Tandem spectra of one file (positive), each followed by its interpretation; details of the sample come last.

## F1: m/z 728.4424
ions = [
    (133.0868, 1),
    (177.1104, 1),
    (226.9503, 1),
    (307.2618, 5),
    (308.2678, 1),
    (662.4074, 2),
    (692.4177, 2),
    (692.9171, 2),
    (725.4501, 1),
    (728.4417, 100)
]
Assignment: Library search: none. No formula scored well. RT 452 s.

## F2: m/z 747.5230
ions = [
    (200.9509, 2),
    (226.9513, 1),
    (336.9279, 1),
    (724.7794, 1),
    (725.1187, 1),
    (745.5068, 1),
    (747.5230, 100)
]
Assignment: Tentative composition C38H76NaO12+. A better scan would help confirm this. RT 529 s.

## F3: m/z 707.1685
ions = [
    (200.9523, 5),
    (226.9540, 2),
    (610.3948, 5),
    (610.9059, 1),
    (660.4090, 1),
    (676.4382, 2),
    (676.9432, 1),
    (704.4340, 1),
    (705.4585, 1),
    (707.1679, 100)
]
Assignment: Reads as siloxane background ion. A better scan would help confirm this. RT 562 s.

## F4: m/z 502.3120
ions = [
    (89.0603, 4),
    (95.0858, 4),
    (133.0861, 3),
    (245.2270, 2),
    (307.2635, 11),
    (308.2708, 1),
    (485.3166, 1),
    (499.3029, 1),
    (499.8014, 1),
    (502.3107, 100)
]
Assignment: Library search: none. Formula candidates: C24H44N3O8+ (53% of fragment height). Small ions: 133.0861 C6H13O3+, 95.0858 C7H11+, 89.0603 C4H9O2+. RT 406 s.

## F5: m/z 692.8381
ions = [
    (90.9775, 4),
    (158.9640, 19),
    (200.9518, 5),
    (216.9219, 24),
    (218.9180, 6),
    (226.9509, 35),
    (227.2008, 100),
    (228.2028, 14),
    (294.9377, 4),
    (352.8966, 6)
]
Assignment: Reads as inorganic or metal-containing ion. RT 587 s.

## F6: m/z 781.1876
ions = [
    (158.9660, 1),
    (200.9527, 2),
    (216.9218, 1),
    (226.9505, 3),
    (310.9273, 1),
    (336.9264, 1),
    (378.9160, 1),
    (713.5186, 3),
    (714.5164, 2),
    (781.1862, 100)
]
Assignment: Reads as siloxane background ion. A better scan would help confirm this. RT 588 s.

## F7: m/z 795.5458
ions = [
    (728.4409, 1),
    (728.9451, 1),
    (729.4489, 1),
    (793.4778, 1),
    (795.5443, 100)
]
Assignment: Tentative composition C39H80NaO14+. Another ion of the same compound would help confirm this. RT 458 s.

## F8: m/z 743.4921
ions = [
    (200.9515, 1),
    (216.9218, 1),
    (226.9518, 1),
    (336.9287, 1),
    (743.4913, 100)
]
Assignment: The ion is C38H72NaO12+. Another ion of the same compound would help confirm this. RT 480 s.

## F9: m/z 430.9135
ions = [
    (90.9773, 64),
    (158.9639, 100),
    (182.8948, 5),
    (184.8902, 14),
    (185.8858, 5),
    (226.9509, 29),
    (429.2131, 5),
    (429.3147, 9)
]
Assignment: Likely salt cluster ion: C6H6O12Na7+. RT 580 s.

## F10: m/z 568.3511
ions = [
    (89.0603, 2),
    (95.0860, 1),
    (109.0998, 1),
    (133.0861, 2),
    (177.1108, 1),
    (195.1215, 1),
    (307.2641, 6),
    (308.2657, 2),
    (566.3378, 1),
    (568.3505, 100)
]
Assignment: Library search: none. No formula scored well. Small ions: 133.0861 C6H13O3+, 95.0860 C7H11+, 89.0603 C4H9O2+. RT 407 s.

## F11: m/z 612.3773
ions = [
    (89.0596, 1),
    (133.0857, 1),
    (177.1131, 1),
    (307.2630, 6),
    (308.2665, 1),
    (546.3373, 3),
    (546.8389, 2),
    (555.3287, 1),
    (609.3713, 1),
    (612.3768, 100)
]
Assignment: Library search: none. No formula scored well. Small ions: 89.0596 C4H9O2+. RT 404 s.

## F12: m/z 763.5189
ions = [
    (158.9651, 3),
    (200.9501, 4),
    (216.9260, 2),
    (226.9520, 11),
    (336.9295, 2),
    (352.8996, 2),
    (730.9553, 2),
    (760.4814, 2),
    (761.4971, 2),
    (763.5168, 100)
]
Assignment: Tentative composition C38H76NaO13+. A better scan would help confirm this. RT 494 s.

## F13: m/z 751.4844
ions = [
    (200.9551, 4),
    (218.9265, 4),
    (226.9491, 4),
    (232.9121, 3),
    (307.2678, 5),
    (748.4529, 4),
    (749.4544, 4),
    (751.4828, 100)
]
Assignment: Tentative composition C36H72NaO14+. A better scan would help confirm this. RT 426 s.

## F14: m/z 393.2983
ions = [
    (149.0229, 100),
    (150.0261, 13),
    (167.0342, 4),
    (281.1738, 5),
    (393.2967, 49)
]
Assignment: C22H42NaO4+; most likely C22H42O4 as [M+Na]+. No structure assigned. RT 544 s.

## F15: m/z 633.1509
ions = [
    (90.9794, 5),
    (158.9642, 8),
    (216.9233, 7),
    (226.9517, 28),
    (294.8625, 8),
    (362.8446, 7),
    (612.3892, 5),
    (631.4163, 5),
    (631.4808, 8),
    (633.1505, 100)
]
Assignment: Tentative composition C33H31Cl2N4O3S+. A better scan would help confirm this. RT 535 s.
Possible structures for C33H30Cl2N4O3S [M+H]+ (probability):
- Cc1cc(C)c(C2C(C#N)=C(N)N(c3ccc(Cl)c([N+](=O)[O-])c3)C3=C2C(=O)CC(C)(C)C3)cc1CSc1ccc(Cl)cc1: 8%
- Cc1cc(CSc2ccc(Cl)cc2)c(C)c(C2C(C#N)=C(N)N(c3cc([N+](=O)[O-])ccc3Cl)C3=C2C(=O)CC(C)(C)C3)c1: 4%
- Cc1cc(C)c(C2C(C#N)=C(N)N(c3cc([N+](=O)[O-])ccc3Cl)C3=C2C(=O)CC(C)(C)C3)cc1CSc1ccc(Cl)cc1: 4%
- Cc1cc(C)c(C2C(C#N)=C(N)N(c3ccc(Cl)cc3[N+](=O)[O-])C3=C2C(=O)CC(C)(C)C3)cc1CSc1ccc(Cl)cc1: 3%
- Cc1cc(CSc2ccc(Cl)cc2)c(C)c(C2C(C#N)=C(N)N(c3ccc(Cl)c([N+](=O)[O-])c3)C3=C2C(=O)CC(C)(C)C3)c1: 3%
- something else: 78%

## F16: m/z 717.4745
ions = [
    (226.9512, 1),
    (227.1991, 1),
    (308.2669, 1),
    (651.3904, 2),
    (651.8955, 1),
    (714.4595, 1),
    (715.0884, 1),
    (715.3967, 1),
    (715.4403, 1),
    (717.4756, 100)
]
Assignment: Tentative composition C44H66N2O4P+. A better scan would help confirm this. RT 411 s.

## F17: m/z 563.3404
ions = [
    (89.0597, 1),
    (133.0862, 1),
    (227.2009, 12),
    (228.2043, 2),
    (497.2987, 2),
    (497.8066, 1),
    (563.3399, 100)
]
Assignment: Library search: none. No formula scored well. Small ions: 133.0862 C6H13O3+, 89.0597 C4H9O2+. RT 412 s.

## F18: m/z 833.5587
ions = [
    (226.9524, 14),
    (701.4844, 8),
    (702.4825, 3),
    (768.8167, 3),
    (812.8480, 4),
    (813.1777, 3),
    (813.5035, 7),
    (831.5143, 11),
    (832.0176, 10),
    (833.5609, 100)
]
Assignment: Tentative composition C42H82NaO14+. Another ion of the same compound would help confirm this. RT 500 s.

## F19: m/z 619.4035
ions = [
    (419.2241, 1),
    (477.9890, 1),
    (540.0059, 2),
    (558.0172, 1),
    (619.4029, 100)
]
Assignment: Tentative composition C30H60NaO11+. A better scan would help confirm this. RT 419 s.

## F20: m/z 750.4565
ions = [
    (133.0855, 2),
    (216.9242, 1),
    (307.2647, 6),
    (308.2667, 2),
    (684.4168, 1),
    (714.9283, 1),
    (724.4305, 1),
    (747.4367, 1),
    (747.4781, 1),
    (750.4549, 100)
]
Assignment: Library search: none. No formula scored well. RT 450 s.

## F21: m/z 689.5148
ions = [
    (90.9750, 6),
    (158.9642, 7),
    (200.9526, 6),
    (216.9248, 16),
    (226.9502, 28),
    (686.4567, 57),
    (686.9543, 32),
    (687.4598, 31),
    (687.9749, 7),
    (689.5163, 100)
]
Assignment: Reads as inorganic or metal-containing ion. RT 552 s.

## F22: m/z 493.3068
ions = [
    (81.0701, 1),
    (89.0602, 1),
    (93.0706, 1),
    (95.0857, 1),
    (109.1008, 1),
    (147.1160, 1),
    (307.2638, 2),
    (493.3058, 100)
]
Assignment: Tentative composition C30H41N2O4+. A better scan would help confirm this. RT 473 s.

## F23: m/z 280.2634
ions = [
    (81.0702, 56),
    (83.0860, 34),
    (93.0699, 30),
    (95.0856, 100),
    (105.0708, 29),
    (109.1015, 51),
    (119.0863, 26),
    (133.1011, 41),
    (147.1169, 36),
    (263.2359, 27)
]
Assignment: A weak lead: FA 18:2 amide, C18H33NO, [M+H]+. RT 447 s.

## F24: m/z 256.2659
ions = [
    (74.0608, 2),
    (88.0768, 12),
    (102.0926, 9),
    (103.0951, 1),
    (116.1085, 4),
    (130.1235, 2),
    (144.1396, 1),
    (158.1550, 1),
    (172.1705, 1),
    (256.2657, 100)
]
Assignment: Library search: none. No formula scored well. Small ions: 172.1705 C10H22NO+, 130.1235 C7H16NO+. RT 467 s.

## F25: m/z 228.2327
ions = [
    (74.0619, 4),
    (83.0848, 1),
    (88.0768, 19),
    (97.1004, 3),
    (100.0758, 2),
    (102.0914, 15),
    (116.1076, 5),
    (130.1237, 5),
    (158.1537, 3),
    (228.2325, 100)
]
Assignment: Main product ions: 130.1237 C7H16NO+, 102.0914 C5H12NO+, 88.0768 C4H10NO+. Likely Tetradecanamide, CCCCCCCCCCCCCC(N)=O or a close isomer (C14H29NO, [M+H]+). RT 423 s.
Possible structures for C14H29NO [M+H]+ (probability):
- Tetradecanamide, CCCCCCCCCCCCCC(N)=O: 88%
- something else: 12%

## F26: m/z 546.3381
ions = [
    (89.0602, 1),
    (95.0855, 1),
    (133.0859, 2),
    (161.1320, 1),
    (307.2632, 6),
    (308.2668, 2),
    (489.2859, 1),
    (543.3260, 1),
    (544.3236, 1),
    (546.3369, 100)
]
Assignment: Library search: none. No formula scored well. Small ions: 133.0859 C6H13O3+, 95.0855 C7H11+, 89.0602 C4H9O2+. RT 405 s.

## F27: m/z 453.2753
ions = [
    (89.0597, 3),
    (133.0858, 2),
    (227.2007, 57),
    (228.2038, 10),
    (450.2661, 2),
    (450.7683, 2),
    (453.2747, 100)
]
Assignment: Tentatively Repaglinide, CCOc1cc(CC(=O)NC(CC(C)C)c2ccccc2N2CCCCC2)ccc1C(=O)O (C27H36N2O4, [M+H]+). A better scan would help confirm this. RT 414 s.
Possible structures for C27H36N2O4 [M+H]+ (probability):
- Repaglinide, CCOc1cc(CC(=O)NC(CC(C)C)c2ccccc2N2CCCCC2)ccc1C(=O)O: 56%
- something else: 44%

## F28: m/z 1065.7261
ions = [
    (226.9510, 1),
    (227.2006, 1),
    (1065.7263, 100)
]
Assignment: Tentative composition C56H105O18+. Another ion of the same compound would help confirm this. RT 568 s.

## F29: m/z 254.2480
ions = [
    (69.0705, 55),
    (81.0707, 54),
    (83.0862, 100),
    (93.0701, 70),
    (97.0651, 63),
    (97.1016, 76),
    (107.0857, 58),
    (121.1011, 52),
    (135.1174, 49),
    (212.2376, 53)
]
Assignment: C16H32NO+; most likely C16H31NO as [M+H]+. No structure assigned. Likely class: Fatty Acyls. RT 434 s.

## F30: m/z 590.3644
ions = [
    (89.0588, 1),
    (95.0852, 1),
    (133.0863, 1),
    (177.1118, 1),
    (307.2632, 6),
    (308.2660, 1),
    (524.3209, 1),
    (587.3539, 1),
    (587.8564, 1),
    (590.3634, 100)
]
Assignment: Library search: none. No formula scored well. Small ions: 133.0863 C6H13O3+, 95.0852 C7H11+. RT 404 s.

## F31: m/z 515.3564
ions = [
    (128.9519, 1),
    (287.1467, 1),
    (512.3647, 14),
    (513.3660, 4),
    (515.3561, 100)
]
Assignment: Tentative composition C26H52NaO8+. RT 459 s.

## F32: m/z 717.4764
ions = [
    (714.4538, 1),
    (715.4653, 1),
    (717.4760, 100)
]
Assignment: Tentative composition C44H66N2O4P+. A better scan would help confirm this. RT 408 s.

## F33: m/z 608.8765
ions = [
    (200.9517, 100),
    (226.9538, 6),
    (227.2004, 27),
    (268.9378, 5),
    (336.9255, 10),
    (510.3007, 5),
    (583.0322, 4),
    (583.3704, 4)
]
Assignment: Reads as inorganic or metal-containing ion. RT 563 s.

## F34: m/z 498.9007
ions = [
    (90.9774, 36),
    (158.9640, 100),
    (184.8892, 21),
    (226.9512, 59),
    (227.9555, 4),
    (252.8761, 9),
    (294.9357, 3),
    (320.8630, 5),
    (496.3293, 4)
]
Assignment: Likely salt cluster ion: C7H3O10F6Na6+. RT 585 s.

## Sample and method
Source given for the study: Marine Sediment
Instrument: impact
Method: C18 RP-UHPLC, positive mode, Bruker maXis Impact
Material: marine reef sediment
Extract: 50% methanol
Title: SEED Sediment Samples Dec 2018
Keywords: Marine Sediment, Reef, Soil
